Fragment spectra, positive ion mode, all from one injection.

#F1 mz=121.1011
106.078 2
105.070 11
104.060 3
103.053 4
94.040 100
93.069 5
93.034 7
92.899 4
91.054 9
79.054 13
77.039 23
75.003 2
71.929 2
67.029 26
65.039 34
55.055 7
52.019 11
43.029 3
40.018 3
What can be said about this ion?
Tentative composition C9H13+. This spectrum alone may not be enough to confirm it.

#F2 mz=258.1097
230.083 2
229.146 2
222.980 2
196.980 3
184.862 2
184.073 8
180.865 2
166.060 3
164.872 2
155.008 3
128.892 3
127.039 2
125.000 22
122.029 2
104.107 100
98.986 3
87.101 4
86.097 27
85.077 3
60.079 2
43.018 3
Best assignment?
Tentative composition C8H21NO6P+. This spectrum alone may not be enough to confirm it. Estimated probability 0.61.
Fragment ions: 86.097 = C5H12N+; 104.107 = C5H14NO+; 125.000 = C2H6O4P+; 184.073 = C5H15NO4P+ (C3H6O2 lost)

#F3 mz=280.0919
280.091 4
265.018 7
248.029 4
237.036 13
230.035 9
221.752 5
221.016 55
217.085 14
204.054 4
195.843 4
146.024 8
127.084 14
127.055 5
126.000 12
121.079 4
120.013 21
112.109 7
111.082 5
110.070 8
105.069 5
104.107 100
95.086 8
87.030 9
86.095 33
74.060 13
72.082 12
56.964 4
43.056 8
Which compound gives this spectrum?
Tentatively Glycero-3-phosphocholine, C[N+](C)(C)CCOP(=O)([O-])OCC(O)CO (C8H20NO6P, [M+Na]+). Estimated probability 0.58.
Candidates for C8H20NO6P [M+Na]+, with the chance of each: Glycero-3-phosphocholine, C[N+](C)(C)CCOP(=O)([O-])OCC(O)CO, p=0.58; beta-glycerylphosphocholine, C[N+](C)(C)CCOP(=O)([O-])OC(CO)CO, p=0.09; none of these, p=0.33
Fragment ions: 74.060 = C3H8NO+; 95.086 = C7H11+; 104.107 = C5H14NO+; 105.069 = C8H9+; 280.091 = C8H20NNaO6P+ (precursor)

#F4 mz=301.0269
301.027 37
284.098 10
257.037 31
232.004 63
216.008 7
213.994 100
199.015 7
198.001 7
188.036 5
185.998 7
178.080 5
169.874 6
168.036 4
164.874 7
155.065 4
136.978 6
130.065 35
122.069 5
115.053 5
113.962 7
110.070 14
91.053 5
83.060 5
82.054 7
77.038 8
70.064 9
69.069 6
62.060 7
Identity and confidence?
Neutral losses: CO2 to 257.037. By mass alone: 83.060 C4H7N2+, 77.038 C6H5+, 62.060 C2H8NO+.

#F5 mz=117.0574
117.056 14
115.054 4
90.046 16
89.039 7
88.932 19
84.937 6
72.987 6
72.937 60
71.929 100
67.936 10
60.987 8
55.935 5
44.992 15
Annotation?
Neutral losses: HCN to 90.046. By mass alone: 89.039 C7H5+.

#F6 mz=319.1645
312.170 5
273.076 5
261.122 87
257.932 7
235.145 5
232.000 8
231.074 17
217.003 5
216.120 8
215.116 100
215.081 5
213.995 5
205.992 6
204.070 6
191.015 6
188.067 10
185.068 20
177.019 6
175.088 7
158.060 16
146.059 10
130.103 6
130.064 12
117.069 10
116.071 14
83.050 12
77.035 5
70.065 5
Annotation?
Ion C17H23N2O4+, likely [M+H]+ of C17H22N2O4; structure open. Estimated probability 0.73.
Fragment ions: 70.065 = C4H8N+; 116.071 = C5H10NO2+; 117.069 = C9H9+; 130.064 = C9H8N+; 146.059 = C9H8NO+; 158.060 = C10H8NO+; 177.019 = C9H5O4+; 185.068 = C8H11NO4+•; 215.081 = C12H11N2O2+; 261.122 = C14H17N2O3+ (C3H6O lost)

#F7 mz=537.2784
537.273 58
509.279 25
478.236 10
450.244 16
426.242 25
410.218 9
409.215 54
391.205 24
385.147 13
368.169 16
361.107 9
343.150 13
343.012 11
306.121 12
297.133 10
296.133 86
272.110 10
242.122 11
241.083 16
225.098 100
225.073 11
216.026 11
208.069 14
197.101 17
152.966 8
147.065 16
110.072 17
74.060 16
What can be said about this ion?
By mass alone: 147.065 C6H11O4+, 74.060 C3H8NO+.

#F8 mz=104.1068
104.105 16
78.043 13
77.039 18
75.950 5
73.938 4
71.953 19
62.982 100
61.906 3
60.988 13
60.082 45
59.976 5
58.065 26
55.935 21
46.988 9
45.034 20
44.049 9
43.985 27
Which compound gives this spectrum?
Neutral losses: C2H6O to 58.065, C3H9N to 45.034. By mass alone: 58.065 C3H8N+, 45.034 C2H5O+, 44.049 C2H6N+.

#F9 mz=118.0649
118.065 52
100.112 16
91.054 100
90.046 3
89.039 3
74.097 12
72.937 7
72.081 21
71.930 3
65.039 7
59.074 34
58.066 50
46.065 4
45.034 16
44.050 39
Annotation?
Tentative composition C8H8N+. This spectrum alone may not be enough to confirm it.

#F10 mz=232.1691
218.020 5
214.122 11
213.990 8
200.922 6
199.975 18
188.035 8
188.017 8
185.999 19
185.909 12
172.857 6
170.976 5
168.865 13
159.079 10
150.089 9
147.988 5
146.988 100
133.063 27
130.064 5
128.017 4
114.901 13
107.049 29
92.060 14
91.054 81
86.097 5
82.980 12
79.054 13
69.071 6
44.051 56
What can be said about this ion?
Tentative composition C15H22NO+. Much of the strong signal is not assigned to this ion.

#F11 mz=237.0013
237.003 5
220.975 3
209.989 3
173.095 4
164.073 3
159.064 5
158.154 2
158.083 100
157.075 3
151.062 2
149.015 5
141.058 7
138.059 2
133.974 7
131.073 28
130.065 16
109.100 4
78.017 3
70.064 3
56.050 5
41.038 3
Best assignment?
Tentative composition C10H10BrN2+. This spectrum alone may not be enough to confirm it. Estimated probability 0.74.
Fragment ions: 56.050 = C3H6N+; 130.065 = C9H8N+; 131.073 = C9H9N+•; 158.083 = C10H10N2+•; 237.003 = C10H10BrN2+ (precursor)

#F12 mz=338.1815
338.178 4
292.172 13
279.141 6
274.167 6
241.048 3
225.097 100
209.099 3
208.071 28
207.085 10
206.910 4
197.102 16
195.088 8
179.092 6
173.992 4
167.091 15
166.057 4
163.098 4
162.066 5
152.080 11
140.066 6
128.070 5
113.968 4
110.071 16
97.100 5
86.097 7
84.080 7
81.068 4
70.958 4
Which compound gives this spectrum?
Tentative composition C15H24N5O4+. Estimated probability 0.84.
Fragment ions: 84.080 = C5H10N+; 86.097 = C5H12N+; 97.100 = C7H13+; 110.071 = C5H8N3+; 128.070 = C6H10NO2+; 162.066 = C8H8N3O+; 163.098 = C8H11N4+; 179.092 = C8H11N4O+; 195.088 = C8H11N4O2+; 197.102 = C8H13N4O2+; 208.071 = C9H10N3O3+; 225.097 = C9H13N4O3+; 338.178 = C15H24N5O4+ (precursor)

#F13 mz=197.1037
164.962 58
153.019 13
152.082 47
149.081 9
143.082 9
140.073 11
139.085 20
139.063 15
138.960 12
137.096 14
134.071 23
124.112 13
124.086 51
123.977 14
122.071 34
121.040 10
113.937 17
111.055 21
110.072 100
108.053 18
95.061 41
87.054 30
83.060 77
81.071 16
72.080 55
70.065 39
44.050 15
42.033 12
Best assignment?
Tentative composition C8H13N4O2+. This spectrum alone may not be enough to confirm it. Estimated probability 0.68.
Candidates for C8H12N4O2 [M+H]+, with the chance of each: 2-acetamido-3-(1H-imidazol-5-yl)propanamide, CC(=O)NC(Cc1cnc[nH]1)C(N)=O, p=0.27; N-acetyl-2-amino-3-(1H-imidazol-5-yl)propanamide, CC(=O)NC(=O)C(N)Cc1cnc[nH]1, p=0.20; none of these, p=0.53
Fragment ions: 42.033 = C2H4N+; 44.050 = C2H6N+; 70.065 = C4H8N+; 72.080 = C4H10N+; 81.071 = C6H9+; 83.060 = C4H7N2+; 87.054 = C3H7N2O+; 110.072 = C5H8N3+ (C3H5NO2 lost); 111.055 = C5H7N2O+ (C3H6N2O lost); 121.040 = C6H5N2O+ (C2H8N2O lost); 122.071 = C6H8N3+ (C2H5NO2 lost); 124.086 = C6H10N3+ (C2H3NO2 lost); 134.071 = C7H8N3+ (CH5NO2 lost); 139.063 = C7H9NO2+•; 143.082 = C6H11N2O2+ (C2H2N2 lost); 149.081 = C7H9N4+ (CH4O2 lost); 152.082 = C7H10N3O+ (CH3NO lost)

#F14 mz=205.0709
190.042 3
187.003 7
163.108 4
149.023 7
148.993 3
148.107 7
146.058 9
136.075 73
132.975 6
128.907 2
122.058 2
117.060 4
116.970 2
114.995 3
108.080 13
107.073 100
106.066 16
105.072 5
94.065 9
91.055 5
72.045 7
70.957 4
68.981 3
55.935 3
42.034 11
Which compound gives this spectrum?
By mass alone: 94.065 C6H8N+, 72.045 C3H6NO+, 42.034 C2H4N+.

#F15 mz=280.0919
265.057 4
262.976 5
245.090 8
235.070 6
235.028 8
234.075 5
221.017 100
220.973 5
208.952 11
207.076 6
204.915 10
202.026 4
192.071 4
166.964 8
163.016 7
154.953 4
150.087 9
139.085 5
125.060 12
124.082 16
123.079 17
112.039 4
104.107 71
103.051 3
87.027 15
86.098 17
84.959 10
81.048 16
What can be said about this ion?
Ion formula C8H20NNaO6P+; adduct and structure open.

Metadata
Source: Homo sapiens
MS platform: 6545 Q-TOF LC/MS
Study: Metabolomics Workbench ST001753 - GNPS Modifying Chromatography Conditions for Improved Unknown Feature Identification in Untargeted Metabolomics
